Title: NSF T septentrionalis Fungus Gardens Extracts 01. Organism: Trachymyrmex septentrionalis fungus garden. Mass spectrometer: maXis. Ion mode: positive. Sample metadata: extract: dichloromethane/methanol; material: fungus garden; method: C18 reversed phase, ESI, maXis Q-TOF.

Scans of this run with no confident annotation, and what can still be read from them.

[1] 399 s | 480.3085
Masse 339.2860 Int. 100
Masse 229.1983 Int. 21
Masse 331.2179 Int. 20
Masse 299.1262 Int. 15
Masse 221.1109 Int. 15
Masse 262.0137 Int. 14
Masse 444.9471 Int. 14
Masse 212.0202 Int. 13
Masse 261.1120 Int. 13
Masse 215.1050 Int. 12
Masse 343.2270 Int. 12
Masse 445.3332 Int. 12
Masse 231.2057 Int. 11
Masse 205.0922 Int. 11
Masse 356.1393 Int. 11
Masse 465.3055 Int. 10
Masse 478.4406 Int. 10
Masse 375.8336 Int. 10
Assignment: Best ion formula, uncertain: C23H47NO7P+.

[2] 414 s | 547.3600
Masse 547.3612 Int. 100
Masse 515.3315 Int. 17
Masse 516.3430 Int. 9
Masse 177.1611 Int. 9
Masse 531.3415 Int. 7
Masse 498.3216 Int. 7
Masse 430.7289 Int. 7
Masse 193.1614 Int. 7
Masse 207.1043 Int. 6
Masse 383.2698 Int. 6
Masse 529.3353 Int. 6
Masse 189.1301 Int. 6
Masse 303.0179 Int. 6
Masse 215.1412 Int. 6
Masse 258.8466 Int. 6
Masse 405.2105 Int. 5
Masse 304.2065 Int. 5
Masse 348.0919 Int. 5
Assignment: Best ion formula, uncertain: C30H52NaO7+.

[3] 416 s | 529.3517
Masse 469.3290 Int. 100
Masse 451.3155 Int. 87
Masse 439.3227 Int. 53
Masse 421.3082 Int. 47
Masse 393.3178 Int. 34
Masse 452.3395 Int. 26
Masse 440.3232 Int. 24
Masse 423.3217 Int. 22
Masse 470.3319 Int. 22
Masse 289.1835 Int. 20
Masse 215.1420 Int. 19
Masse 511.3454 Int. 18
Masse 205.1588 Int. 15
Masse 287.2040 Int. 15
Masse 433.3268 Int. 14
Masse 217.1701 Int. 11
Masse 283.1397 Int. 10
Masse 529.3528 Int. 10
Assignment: The ion is C32H49O6+. This scan alone may not settle the call.

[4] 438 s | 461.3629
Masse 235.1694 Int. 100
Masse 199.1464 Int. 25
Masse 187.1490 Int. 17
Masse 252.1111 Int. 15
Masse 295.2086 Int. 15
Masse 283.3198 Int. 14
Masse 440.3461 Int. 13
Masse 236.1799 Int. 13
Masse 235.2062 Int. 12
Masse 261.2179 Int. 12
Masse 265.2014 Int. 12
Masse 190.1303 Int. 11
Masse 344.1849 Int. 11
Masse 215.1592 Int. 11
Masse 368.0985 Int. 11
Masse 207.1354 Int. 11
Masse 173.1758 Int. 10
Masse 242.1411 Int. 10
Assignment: Best ion formula, uncertain: C29H49O4+.

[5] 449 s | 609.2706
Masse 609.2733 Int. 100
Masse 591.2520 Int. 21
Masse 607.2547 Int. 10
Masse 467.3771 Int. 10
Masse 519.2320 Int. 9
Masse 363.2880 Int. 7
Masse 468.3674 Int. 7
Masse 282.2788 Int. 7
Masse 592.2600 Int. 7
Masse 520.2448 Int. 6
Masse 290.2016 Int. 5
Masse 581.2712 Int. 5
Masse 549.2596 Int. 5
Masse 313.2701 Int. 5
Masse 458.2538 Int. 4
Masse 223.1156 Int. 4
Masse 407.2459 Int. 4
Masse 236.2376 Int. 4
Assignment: Best ion formula, uncertain: C35H37N4O6+.

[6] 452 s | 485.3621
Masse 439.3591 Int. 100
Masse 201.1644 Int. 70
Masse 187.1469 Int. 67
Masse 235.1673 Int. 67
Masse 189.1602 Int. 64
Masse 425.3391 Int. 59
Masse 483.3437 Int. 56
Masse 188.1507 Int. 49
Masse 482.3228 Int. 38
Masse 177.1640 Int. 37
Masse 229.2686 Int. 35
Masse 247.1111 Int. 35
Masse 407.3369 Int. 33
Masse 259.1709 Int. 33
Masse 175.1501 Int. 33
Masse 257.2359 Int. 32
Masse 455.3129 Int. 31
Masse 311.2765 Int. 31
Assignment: The ion is C31H49O4+.

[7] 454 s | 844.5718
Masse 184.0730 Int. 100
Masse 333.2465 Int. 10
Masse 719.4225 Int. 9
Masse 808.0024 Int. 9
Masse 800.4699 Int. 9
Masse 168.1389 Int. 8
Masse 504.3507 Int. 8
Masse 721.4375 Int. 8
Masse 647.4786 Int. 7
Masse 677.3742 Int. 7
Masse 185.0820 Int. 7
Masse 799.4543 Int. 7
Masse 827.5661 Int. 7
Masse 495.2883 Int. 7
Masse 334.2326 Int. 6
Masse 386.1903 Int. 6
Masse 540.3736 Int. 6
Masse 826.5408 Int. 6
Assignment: Best ion formula, uncertain: C45H83NO11P+. This scan alone may not settle the call. Estimated probability 0.81.
Assigned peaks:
  647.4786 = C39H68O5P+ (C6H15NO6 lost)
  504.3507 = C26H50NO8+
  495.2883 = C27H44O6P+
  386.1903 = C29H24N+
  184.0730 = C5H15NO4P+
  168.1389 = C10H18NO+

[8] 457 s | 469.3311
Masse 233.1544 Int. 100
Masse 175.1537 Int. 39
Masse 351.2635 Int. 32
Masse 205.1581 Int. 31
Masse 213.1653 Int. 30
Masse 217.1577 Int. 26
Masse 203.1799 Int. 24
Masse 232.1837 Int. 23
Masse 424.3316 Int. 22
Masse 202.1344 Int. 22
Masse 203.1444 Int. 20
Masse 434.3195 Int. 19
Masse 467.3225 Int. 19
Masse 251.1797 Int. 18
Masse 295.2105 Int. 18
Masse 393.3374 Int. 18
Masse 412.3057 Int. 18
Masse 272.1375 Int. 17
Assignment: The ion is C30H45O4+.
